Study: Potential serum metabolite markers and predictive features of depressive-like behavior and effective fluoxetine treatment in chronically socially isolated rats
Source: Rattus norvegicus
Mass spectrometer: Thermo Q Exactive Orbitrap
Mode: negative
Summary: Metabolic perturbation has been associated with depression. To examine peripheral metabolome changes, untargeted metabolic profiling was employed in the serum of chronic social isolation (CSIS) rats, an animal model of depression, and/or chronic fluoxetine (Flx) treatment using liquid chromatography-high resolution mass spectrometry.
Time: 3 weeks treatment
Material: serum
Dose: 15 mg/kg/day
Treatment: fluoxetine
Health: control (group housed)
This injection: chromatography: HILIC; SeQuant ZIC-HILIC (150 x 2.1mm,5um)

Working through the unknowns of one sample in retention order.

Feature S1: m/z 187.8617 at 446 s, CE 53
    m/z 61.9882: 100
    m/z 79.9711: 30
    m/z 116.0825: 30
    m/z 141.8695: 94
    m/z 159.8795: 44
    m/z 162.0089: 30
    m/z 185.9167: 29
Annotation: Likely inorganic or metal-containing ion. This scan alone may not settle the call.

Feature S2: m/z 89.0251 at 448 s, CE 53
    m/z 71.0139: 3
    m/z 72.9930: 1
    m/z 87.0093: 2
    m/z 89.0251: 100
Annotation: Likely formula C3H6O3 ([M-H]-, ion C3H5O3-).
Peak assignments: 89.0251 = precursor; 72.9930 = C2HO3- loss of CH4; 71.0139 = C3H3O2- loss of H2O
Ranked candidates for C3H6O3 [M-H]-: 12% Lactic acid, CC(O)C(=O)O; 8% 1,1-dihydroxypropan-2-one, CC(=O)C(O)O; 6% Dihydroxyacetone, O=C(CO)CO; 5% prop-2-ene-1,1,2-triol, C=C(O)C(O)O; 4% 3,3-dihydroxypropanal, O=CCC(O)O; 65% other

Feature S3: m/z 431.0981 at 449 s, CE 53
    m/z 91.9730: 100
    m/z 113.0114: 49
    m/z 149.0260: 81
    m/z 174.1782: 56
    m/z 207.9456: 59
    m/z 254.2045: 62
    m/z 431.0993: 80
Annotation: Best ion formula, uncertain: C21H19O10-. This scan alone may not settle the call. Some main peaks are unassigned, so the spectrum may be mixed.

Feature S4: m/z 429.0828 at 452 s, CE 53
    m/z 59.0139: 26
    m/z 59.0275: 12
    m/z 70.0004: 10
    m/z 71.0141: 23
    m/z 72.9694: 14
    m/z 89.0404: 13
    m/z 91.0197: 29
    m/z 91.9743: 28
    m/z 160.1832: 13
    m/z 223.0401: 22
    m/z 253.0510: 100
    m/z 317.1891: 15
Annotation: Tentatively daidzein-7-o-glucuronide, O=C(O)C1OC(Oc2ccc3c(=O)c(-c4ccc(O)cc4)coc3c2)C(O)C(O)C1O or a related isomer (C21H18O10, [M-H]-). Class: Isoflavonoids.
Peak assignments: 253.0510 = C15H9O4- loss of C6H8O6; 89.0404 = C7H5-; 71.0141 = C3H3O2-; 59.0139 = C2H3O2-
Ranked candidates for C21H18O10 [M-H]-: 33% daidzein-7-o-glucuronide, O=C(O)C1OC(Oc2ccc3c(=O)c(-c4ccc(O)cc4)coc3c2)C(O)C(O)C1O; 13% Daidzein 4'-O-glucuronide, O=C(O)C1OC(Oc2ccc(-c3coc4cc(O)ccc4c3=O)cc2)C(O)C(O)C1O; 54% other

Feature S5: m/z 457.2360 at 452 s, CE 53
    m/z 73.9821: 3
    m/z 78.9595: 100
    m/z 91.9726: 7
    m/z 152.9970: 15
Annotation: A weak lead: LPA 20:4, C23H39O7P, [M-H]-. This scan alone may not settle the call.
Peak assignments: 152.9970 = C3H6O5P-; 78.9595 = O3P-

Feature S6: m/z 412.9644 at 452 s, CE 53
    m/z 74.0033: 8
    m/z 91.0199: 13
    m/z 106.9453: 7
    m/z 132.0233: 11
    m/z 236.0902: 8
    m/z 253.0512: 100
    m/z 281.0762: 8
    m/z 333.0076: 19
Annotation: Composition C15H9O10S2-; not identified further. Some main peaks are unassigned, so the spectrum may be mixed.

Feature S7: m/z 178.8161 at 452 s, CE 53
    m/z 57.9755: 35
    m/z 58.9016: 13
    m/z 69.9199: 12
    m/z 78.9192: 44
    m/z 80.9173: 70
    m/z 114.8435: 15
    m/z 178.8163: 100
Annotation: Likely inorganic or metal-containing ion.

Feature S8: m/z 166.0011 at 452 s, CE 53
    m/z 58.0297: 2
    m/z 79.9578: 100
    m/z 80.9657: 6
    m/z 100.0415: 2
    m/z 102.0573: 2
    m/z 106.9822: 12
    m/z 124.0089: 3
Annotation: Likely inorganic or metal-containing ion. The spectrum may be mixed.

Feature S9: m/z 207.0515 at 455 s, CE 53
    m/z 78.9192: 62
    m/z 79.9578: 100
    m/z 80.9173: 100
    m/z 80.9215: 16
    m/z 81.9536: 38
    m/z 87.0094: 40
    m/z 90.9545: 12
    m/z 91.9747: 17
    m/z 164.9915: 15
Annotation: Best ion formula, uncertain: C7H11O7-. This scan alone may not settle the call. Some main peaks are unassigned, so the spectrum may be mixed. The spectrum may be mixed.

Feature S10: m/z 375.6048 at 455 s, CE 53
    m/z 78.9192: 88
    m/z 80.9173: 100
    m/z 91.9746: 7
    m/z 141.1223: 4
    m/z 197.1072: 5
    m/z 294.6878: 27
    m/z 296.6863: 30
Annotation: Likely inorganic or metal-containing ion.

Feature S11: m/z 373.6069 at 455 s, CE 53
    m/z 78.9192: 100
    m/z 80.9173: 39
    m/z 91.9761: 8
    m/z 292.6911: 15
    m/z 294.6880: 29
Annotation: Likely inorganic or metal-containing ion.

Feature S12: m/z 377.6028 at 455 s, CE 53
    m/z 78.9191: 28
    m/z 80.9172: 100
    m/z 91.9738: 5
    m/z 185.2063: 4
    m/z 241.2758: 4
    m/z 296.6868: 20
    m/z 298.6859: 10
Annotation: Likely inorganic or metal-containing ion.

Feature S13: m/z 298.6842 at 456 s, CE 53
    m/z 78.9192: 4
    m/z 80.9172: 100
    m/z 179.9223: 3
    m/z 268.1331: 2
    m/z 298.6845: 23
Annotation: Likely inorganic or metal-containing ion.

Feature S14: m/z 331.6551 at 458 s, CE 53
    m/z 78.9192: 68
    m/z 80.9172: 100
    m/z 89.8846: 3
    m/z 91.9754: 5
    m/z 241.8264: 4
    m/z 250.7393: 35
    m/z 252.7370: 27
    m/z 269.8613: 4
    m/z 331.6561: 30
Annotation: Likely inorganic or metal-containing ion.

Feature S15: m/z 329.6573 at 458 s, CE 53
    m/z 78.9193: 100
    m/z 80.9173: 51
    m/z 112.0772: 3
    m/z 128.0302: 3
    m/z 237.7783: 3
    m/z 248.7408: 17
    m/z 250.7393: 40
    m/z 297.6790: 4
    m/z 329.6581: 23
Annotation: Likely inorganic or metal-containing ion.

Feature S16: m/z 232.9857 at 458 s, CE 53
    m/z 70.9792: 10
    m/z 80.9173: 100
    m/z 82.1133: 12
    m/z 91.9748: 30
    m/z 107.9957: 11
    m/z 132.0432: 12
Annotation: Likely inorganic or metal-containing ion.
